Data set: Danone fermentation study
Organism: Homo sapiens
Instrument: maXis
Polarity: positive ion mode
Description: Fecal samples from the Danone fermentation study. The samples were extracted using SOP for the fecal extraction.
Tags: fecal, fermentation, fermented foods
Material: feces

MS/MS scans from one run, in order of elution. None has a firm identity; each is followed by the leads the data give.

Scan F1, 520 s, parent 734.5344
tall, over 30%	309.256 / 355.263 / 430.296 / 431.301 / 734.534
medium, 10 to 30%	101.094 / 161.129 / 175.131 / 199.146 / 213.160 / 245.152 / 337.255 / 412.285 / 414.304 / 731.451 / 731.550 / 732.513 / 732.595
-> Ion formula probably C41H72N3O8+. This scan alone may not settle the call.
Possible structures for C41H71N3O8 [M+H]+ (probability): CCCCCCCCOC(=O)CCC(C)C1CCC2C3C(OC(=O)CCN)CC4CC(OC(=O)CCN)CCC4(C)C3CC(OC(=O)CCN)C12C (30%) | CCCCCCCOC(=O)CCC(C)C1CCC2C3C(OC(=O)CCCN)CC4CC(OC(=O)CCN)CCC4(C)C3CC(OC(=O)CCN)C12C (3%) | not listed (67%)
Assigned peaks: 175.131 C9H19O3+ | 199.146 C15H19+ | 213.160 C11H21N2O2+ | 245.152 C16H21O2+ | 309.256 C23H33+ | 355.263 C24H35O2+ | 412.285 C26H38NO3+ | 734.534 C41H72N3O8+ (precursor)

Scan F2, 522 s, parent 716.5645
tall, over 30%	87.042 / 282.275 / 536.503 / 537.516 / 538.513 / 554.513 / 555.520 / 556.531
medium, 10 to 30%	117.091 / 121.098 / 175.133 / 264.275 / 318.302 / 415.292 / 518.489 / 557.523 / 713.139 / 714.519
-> Composition C40H78NO9+; not identified further. This scan alone may not settle the call.

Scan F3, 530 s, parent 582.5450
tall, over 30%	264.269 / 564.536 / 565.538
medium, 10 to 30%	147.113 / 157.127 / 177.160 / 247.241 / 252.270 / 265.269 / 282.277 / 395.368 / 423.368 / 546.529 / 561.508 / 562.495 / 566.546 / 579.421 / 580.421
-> Composition C36H72NO4+; not identified further.

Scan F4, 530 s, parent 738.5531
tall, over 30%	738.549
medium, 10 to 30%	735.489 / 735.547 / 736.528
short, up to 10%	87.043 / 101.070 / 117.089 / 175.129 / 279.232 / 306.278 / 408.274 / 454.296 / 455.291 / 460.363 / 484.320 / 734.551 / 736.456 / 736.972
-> Low-mass fragments fit 101.070 C4H9N2O+, 87.043 C4H7O2+. Formula: undetermined. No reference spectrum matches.

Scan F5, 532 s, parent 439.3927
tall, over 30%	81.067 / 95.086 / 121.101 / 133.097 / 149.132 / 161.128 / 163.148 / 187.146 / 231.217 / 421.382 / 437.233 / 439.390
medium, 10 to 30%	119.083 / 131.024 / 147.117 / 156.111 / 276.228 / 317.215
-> Ion formula probably C31H51O+.

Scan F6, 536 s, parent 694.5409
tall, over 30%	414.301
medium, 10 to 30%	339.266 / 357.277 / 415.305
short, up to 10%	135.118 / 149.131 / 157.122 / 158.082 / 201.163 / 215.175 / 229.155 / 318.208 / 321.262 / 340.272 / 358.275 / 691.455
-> Ion formula probably C44H72NO5+. This ion alone may not settle the call.

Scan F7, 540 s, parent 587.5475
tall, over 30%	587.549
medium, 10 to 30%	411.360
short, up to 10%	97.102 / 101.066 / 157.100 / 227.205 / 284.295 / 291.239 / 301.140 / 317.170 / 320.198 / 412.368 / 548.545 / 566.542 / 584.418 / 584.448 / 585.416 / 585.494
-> Composition C36H72N2NaO2+; not identified further. This ion alone may not settle the call.

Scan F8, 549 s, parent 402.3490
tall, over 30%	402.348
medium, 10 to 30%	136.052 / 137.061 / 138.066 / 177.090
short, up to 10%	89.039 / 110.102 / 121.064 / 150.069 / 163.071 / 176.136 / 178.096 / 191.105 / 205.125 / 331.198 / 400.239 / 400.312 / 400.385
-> Low-mass fragments fit 121.064 C8H9O+, 89.039 C7H5+. Formula: undetermined. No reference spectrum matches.

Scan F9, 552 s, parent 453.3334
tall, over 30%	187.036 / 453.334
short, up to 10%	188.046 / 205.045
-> Ion formula probably C30H45O3+. This scan alone may not settle the call.

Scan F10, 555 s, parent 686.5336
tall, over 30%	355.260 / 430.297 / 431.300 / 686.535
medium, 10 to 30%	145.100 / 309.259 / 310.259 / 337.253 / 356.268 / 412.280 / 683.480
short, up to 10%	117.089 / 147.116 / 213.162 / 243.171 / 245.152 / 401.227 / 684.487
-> Composition C42H72NO6+; not identified further. This scan alone may not settle the call.

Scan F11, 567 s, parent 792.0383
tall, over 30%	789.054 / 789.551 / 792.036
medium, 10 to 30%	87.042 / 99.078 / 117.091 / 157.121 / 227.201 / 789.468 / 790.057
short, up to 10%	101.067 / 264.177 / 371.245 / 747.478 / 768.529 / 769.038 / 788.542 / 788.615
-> Low-mass fragments fit 117.091 C6H13O2+. Formula: undetermined. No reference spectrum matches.

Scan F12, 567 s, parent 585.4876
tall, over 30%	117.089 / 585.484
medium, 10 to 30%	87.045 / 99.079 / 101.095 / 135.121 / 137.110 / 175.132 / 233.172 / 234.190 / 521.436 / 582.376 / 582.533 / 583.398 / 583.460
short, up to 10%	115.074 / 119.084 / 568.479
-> Low-mass fragments fit 119.084 C9H11+. Formula: undetermined. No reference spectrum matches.

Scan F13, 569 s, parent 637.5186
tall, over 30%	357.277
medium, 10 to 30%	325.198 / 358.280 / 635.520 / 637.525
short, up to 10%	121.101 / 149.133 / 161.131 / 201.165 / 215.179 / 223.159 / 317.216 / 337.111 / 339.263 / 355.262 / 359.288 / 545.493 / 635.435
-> Ion formula probably C42H69O4+.
Assigned peaks: 121.101 C9H13+ | 161.131 C12H17+ | 215.179 C16H23+ | 355.262 C24H35O2+ | 357.277 C24H37O2+ | 545.493 C36H65O3+ loss of C6H4O

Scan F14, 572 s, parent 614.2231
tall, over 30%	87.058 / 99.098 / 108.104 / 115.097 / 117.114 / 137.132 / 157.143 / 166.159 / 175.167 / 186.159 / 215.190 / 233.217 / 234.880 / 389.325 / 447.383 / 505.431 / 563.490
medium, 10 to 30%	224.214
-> Low-mass fragments fit 157.143 C7H17N4+, 137.132 C10H17+, 117.114 C4H13N4+, 115.097 C4H11N4+. Formula: undetermined. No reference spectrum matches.

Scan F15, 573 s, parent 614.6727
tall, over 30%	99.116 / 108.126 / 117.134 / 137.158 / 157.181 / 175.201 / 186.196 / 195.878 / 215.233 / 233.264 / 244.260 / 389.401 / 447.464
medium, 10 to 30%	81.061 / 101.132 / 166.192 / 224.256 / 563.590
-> Low-mass fragments fit 101.132 C7H17+, 99.116 C7H15+. Formula: undetermined. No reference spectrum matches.

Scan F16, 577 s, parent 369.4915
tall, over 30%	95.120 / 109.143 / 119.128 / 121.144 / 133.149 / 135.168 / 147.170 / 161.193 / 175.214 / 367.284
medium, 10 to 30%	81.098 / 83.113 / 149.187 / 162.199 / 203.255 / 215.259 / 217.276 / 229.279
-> Low-mass fragments fit 119.128 C4H15N4+. Formula: undetermined. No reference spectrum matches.

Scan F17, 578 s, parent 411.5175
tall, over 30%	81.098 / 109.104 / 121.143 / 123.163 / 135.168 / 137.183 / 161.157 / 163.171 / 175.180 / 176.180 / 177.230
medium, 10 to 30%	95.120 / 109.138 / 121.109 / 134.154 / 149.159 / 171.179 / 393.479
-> Formula: undetermined. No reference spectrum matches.

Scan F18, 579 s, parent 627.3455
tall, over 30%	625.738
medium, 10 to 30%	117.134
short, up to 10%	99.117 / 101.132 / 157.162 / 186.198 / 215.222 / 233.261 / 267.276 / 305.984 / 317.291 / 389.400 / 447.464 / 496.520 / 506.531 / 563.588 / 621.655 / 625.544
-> Low-mass fragments fit 101.132 C7H17+, 99.117 C7H15+. Formula: undetermined. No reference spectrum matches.

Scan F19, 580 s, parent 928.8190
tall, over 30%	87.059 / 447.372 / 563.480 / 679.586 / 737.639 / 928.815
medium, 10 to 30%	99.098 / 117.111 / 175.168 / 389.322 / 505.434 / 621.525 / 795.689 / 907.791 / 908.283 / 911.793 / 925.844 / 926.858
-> Formula: undetermined. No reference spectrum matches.

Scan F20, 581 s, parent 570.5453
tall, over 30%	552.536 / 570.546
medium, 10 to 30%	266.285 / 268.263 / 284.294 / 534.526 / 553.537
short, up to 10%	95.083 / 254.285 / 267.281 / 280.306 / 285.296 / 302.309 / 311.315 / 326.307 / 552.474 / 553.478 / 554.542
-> Composition C35H72NO4+; not identified further. This scan alone may not settle the call.

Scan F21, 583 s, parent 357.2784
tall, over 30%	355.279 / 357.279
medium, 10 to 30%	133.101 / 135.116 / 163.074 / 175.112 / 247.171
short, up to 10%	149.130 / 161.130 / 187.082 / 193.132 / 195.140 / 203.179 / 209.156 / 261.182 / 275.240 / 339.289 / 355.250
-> Ion formula probably C24H37O2+.

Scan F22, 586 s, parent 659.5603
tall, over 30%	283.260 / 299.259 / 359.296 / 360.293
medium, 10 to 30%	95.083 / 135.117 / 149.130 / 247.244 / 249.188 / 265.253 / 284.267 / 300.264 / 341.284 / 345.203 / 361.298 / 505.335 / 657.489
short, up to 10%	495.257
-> Ion formula probably C42H75O5+. This scan alone may not settle the call.

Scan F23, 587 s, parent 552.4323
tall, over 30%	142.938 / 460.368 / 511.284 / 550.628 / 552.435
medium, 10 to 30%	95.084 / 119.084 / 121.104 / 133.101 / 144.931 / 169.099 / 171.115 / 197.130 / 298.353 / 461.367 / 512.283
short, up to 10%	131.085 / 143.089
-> Mass differences fit C3H9NO2 to 461.367. Low-mass fragments fit 133.101 C10H13+, 131.085 C10H11+, 119.084 C9H11+. Formula: undetermined. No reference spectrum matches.

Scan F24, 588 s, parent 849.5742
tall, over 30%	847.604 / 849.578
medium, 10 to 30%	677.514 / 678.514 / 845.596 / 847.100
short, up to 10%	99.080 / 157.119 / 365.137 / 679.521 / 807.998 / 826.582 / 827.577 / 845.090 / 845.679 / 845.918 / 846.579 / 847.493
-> Low-mass fragments fit 99.080 C6H11O+. Formula: undetermined. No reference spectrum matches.

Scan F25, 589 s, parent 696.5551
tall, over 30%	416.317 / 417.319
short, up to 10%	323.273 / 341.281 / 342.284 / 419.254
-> Composition C44H74NO5+; not identified further.
